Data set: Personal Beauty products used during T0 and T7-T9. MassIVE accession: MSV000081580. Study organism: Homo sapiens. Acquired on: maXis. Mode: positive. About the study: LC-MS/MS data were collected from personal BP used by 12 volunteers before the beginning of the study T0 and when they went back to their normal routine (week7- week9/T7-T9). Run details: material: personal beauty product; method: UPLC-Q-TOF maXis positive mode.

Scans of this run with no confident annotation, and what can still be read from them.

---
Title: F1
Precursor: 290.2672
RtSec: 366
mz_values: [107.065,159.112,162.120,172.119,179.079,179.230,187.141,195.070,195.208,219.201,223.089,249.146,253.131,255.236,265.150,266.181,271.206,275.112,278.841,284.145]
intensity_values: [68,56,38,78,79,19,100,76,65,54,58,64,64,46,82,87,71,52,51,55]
Tentative composition C16H36NO3+. This scan alone may not settle the call. Much of the strong signal is not assigned to this ion.

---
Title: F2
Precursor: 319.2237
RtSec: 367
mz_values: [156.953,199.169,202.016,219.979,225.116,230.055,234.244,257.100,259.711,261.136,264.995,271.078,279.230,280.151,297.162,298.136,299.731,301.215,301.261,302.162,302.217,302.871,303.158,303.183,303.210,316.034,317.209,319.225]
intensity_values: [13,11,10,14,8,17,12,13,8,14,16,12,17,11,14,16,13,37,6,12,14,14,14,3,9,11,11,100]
Tentative composition C18H32NaO3+. This ion alone may not settle the call.

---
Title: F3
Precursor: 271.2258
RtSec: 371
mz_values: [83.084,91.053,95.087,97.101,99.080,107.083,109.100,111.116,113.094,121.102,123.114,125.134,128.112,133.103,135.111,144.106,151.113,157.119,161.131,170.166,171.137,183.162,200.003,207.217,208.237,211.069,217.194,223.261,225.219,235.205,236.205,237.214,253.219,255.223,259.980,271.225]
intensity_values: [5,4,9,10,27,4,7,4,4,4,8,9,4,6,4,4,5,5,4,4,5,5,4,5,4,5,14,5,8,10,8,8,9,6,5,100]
Precursor loses 2 H2O to 235.205, CH2O2 to 225.219, 3 H2O to 217.194. Fragment formulas: 217.194 C16H25+, 99.080 C6H11O+. Tentative composition C16H31O3+.

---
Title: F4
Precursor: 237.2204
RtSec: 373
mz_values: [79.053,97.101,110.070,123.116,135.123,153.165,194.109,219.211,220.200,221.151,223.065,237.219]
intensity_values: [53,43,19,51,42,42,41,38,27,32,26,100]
Tentative composition C16H29O+. This scan alone may not settle the call.

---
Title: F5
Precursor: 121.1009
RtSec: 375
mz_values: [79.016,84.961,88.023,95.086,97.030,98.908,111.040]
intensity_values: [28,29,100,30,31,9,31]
The ion is C9H13+. May be an in-source fragment. Much of the strong signal is not assigned to this ion.

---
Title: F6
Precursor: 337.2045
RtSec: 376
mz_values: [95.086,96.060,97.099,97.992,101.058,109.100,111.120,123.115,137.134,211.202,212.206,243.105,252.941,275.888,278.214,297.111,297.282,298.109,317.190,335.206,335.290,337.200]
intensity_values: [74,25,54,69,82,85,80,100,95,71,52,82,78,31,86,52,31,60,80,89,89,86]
Small ions: 137.134 C10H17+, 95.086 C7H11+. Formula: undetermined. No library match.

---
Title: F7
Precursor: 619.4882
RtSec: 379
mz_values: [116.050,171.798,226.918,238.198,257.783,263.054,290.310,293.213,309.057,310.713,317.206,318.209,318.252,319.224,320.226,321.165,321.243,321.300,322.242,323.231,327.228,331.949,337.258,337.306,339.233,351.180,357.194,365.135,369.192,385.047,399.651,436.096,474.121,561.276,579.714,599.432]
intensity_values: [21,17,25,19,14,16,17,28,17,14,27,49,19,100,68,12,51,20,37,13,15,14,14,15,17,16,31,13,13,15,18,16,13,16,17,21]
Tentative composition C36H68NaO6+. This ion alone may not settle the call. Much of the strong signal is not assigned to this ion.

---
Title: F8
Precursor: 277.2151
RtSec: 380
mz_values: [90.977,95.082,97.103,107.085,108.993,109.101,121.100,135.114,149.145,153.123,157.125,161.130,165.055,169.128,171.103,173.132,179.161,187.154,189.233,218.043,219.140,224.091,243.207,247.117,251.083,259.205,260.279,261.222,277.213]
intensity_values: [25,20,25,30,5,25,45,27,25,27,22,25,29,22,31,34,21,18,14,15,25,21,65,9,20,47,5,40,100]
Precursor loses H2O to 259.205. Tentative composition C18H29O2+. This scan alone may not settle the call. Much of the strong signal is not assigned to this ion.
